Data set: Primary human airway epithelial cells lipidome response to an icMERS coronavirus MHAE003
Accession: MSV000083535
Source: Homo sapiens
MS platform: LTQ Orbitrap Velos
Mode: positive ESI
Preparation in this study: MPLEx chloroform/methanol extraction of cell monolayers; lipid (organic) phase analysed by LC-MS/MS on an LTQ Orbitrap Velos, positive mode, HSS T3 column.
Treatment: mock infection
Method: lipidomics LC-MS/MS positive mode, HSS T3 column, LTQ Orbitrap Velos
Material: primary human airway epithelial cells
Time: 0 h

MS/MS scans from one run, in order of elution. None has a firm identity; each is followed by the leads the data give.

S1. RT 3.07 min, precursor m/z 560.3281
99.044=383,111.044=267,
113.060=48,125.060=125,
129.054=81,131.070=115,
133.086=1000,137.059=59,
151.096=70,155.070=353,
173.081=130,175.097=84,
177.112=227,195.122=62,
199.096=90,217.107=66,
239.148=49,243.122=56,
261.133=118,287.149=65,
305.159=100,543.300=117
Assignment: Ion C24H50NO13+, likely [M+NH4]+ of C24H46O13; structure open. (p = 0.81).
Peaks:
m/z 99.044 C5H7O2+
m/z 111.044 C6H7O2+
m/z 113.060 C6H9O2+
m/z 125.060 C7H9O2+
m/z 129.054 C6H9O3+
m/z 131.070 C6H11O3+
m/z 133.086 C6H13O3+
m/z 137.059 C8H9O2+
m/z 151.096 C6H15O4+
m/z 155.070 C8H11O3+
m/z 173.081 C8H13O4+
m/z 175.097 C8H15O4+
m/z 177.112 C8H17O4+
m/z 195.122 C8H19O5+
m/z 199.096 C10H15O4+
m/z 217.107 C10H17O5+
m/z 239.148 C10H23O6+
m/z 243.122 C12H19O5+
m/z 261.133 C12H21O6+
m/z 287.149 C14H23O6+
m/z 305.159 C14H25O7+
m/z 543.300 C24H47O13+ (NH3 lost)

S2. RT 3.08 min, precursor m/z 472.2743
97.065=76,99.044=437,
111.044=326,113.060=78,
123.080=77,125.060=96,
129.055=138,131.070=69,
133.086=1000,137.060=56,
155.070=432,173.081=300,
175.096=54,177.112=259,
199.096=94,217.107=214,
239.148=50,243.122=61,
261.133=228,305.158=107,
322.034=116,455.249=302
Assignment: Ion C20H42NO11+, likely [M+NH4]+ of C20H38O11; structure open. (p = 0.80).
Peaks:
m/z 97.065 C6H9O+
m/z 99.044 C5H7O2+
m/z 111.044 C6H7O2+
m/z 113.060 C6H9O2+
m/z 123.080 C8H11O+
m/z 125.060 C7H9O2+
m/z 129.055 C6H9O3+
m/z 131.070 C6H11O3+
m/z 133.086 C6H13O3+
m/z 137.060 C8H9O2+
m/z 155.070 C8H11O3+
m/z 173.081 C8H13O4+
m/z 175.096 C8H15O4+
m/z 177.112 C8H17O4+
m/z 199.096 C10H15O4+
m/z 217.107 C10H17O5+
m/z 239.148 C10H23O6+
m/z 243.122 C12H19O5+
m/z 455.249 C20H39O11+ (NH3 lost)

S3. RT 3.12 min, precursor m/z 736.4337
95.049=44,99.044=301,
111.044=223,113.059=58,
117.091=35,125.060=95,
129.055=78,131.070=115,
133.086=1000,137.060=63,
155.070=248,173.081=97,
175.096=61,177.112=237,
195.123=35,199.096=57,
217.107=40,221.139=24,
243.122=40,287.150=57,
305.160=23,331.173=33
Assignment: Tentative composition C32H66NO17+. (p = 0.57).
Peaks:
m/z 95.049 C6H7O+
m/z 99.044 C5H7O2+
m/z 111.044 C6H7O2+
m/z 113.059 C6H9O2+
m/z 125.060 C7H9O2+
m/z 129.055 C6H9O3+
m/z 131.070 C6H11O3+
m/z 133.086 C6H13O3+
m/z 137.060 C8H9O2+
m/z 155.070 C8H11O3+
m/z 173.081 C8H13O4+
m/z 175.096 C8H15O4+
m/z 177.112 C8H17O4+
m/z 199.096 C10H15O4+
m/z 217.107 C10H17O5+
m/z 243.122 C12H19O5+
m/z 287.150 C14H23O6+

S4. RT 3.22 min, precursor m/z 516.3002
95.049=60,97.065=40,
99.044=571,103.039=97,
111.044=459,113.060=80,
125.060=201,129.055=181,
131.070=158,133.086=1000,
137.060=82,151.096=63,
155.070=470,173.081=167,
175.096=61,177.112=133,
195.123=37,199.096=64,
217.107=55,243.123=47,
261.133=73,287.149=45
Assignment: Ion C22H46NO12+, likely [M+NH4]+ of C22H42O12; structure open. (p = 0.80).
Peaks:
m/z 95.049 C6H7O+
m/z 97.065 C6H9O+
m/z 99.044 C5H7O2+
m/z 103.039 C4H7O3+
m/z 111.044 C6H7O2+
m/z 113.060 C6H9O2+
m/z 125.060 C7H9O2+
m/z 129.055 C6H9O3+
m/z 131.070 C6H11O3+
m/z 133.086 C6H13O3+
m/z 137.060 C8H9O2+
m/z 151.096 C6H15O4+
m/z 155.070 C8H11O3+
m/z 173.081 C8H13O4+
m/z 175.096 C8H15O4+
m/z 177.112 C8H17O4+
m/z 199.096 C10H15O4+
m/z 217.107 C10H17O5+
m/z 243.123 C12H19O5+
m/z 261.133 C12H21O6+
Chance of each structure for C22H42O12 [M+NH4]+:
0.11 OCCOCCOCCOCCOC1COC2C(OCCOCCOCCOCCO)COC12
0.05 O=C(CCCCC(=O)OCCOCCOCCOCCO)OCCOCCOCCOCCO
0.84 none of these

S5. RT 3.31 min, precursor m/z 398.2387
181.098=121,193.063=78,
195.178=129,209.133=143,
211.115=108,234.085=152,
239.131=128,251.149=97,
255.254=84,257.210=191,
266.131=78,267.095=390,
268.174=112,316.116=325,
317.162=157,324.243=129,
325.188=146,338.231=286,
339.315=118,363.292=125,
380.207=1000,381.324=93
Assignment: Tentative composition C17H36NO9+. This ion alone may not settle the call.

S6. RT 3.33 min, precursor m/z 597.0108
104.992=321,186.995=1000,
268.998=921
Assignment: Likely salt cluster ion: C14H21O14Na8+. (p = 0.94)

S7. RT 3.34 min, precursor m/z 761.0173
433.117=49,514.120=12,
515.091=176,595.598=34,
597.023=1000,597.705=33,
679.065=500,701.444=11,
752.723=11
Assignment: Likely salt cluster ion: C18H27O18Na10+. This scan alone may not settle the call. (p = 0.84)

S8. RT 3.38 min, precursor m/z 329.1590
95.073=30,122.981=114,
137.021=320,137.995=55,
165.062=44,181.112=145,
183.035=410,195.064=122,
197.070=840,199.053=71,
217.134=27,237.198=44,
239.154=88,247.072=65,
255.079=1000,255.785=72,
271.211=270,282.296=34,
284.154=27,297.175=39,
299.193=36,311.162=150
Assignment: Tentative composition C14H26NaO7+. This scan alone may not settle the call. Much of the strong signal is not assigned to this ion.

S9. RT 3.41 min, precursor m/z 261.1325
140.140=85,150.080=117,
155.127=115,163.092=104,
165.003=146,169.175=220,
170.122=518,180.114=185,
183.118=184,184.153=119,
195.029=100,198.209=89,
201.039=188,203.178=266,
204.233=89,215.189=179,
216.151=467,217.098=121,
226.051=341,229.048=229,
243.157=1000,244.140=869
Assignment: Tentative composition C12H21O6+. This ion alone may not settle the call. Much of the strong signal is not assigned to this ion.

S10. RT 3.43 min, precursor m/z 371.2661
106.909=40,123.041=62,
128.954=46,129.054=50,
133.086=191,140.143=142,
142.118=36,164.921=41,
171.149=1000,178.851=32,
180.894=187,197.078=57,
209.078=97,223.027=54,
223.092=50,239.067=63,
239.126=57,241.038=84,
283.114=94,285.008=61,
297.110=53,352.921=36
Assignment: Likely siloxane background ion. This scan alone may not settle the call. (p = 0.93)

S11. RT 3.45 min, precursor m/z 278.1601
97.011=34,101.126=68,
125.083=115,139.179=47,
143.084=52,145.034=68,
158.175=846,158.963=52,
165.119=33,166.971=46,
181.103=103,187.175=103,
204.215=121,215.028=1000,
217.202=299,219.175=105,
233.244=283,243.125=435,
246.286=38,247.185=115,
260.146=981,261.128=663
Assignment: Tentative composition C12H24NO6+. This ion alone may not settle the call. Much of the strong signal is not assigned to this ion.

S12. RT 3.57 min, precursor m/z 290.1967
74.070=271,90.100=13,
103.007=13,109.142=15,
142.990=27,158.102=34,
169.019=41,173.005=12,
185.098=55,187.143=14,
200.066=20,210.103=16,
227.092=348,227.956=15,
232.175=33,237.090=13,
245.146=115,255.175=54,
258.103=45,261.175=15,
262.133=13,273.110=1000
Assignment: Tentative composition C14H28NO5+. This scan alone may not settle the call. Much of the strong signal is not assigned to this ion.

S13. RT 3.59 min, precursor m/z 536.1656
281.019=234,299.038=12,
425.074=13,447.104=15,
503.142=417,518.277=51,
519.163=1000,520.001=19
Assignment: Likely siloxane background ion. This scan alone may not settle the call. (p = 0.93)

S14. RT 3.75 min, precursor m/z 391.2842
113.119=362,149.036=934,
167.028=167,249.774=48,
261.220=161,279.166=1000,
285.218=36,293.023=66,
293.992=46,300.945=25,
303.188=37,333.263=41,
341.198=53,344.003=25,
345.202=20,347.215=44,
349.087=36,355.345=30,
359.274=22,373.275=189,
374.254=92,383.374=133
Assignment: Ion C24H39O4+, likely [M+H]+ of C24H38O4; structure open. Much of the strong signal is not assigned to this ion.

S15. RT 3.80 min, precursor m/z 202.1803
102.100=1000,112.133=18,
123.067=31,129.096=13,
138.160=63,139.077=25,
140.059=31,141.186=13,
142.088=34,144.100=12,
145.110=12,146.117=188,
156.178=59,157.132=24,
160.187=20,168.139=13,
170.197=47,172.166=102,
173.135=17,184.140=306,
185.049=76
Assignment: Ion C11H24NO2+, likely [M+H]+ of C11H23NO2; structure open. Much of the strong signal is not assigned to this ion.
